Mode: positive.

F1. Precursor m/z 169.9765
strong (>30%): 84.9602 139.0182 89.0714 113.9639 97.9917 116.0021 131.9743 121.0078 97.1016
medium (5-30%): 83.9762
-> Losses from the precursor: C3H2O3 to 83.9762. Elutes at 0.2 min.

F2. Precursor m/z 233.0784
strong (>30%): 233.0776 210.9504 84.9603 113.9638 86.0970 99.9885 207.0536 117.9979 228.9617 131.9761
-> By mass alone: 86.0970 C5H12N+. Elutes at 1.9 min.

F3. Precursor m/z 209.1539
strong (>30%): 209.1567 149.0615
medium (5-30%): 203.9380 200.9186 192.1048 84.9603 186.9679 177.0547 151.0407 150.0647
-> No annotation. Elutes at 2.3 min.

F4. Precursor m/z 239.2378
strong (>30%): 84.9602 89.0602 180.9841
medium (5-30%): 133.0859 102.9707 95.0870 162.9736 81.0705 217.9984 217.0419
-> By mass alone: 81.0705 C6H9+. Elutes at 0.2 min.

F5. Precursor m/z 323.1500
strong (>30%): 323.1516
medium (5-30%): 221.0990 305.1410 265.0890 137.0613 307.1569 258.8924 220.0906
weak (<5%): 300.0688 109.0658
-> Losses from the precursor: H2O to 305.1410. Elutes at 2.2 min.

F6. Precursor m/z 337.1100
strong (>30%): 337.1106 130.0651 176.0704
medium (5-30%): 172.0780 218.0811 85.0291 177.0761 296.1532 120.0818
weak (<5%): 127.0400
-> By mass alone: 130.0651 C9H8N+, 85.0291 C4H5O2+. Elutes at 2.0 min.

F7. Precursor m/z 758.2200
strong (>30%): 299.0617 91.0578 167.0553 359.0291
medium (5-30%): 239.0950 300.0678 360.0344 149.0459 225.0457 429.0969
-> Likely siloxane background ion. Elutes at 2.0 min.

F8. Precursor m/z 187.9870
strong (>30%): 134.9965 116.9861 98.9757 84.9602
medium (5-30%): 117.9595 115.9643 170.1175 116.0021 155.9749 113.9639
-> No annotation. Elutes at 0.1 min.

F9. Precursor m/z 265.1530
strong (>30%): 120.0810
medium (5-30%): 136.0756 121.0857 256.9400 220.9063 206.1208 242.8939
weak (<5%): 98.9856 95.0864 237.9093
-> Ion C14H21N2O3+, likely [M+H]+ of C14H20N2O3; structure open. Likely class: Carboxylic acids and derivatives. A better scan would help confirm this. Elutes at 1.5 min.
Peak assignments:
- 120.0810 C8H10N+
- 136.0756 C8H10NO+
Possible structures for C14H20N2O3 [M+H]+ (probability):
- Phenylalanylvaline, CC(C)C(NC(=O)C(N)Cc1ccccc1)C(=O)O, p=0.08
- CC(C)C(NC(=O)CNCc1ccccc1)C(=O)O, p=0.05
- none of these, p=0.87

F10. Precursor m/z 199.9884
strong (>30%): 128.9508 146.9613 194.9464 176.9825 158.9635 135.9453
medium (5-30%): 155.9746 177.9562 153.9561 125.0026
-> Likely inorganic or metal-containing ion. Elutes at 1.7 min.

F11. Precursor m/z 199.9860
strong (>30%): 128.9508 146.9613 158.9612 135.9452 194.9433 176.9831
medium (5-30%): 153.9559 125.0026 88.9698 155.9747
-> Likely inorganic or metal-containing ion. Elutes at 2.1 min.

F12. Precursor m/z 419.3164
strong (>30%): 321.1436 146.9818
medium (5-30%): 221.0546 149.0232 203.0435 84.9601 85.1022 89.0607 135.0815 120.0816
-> By mass alone: 120.0816 C8H10N+. Elutes at 0.2 min.

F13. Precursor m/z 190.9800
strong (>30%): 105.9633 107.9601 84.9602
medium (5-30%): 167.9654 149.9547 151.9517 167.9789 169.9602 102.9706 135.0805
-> Likely inorganic or metal-containing ion. Elutes at 0.2 min.

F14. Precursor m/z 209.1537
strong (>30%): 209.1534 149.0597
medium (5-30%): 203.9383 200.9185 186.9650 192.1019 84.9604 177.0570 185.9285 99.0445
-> Best ion formula, uncertain: C13H21O2+. Much of the strong signal is not assigned to this ion. Elutes at 1.7 min.

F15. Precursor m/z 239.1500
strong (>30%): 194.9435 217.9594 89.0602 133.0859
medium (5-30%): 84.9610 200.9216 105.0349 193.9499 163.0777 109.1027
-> The ion is C10H23O6+. Much of the strong signal is not assigned to this ion. Elutes at 1.3 min.

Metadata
Organism listed for the study: Homo sapiens
Mass spectrometer: Q Exactive
Preparation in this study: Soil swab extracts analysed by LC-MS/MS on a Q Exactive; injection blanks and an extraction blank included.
Treatment: corpse decomposition
Setting: pine forest
Material: soil beneath corpse left hip
Time: 2 days since placement
Health: pre rupture
Project: Soil from Forensics Body Decomposition Project
Keywords: Corpse, Swab, Decomposition
MassIVE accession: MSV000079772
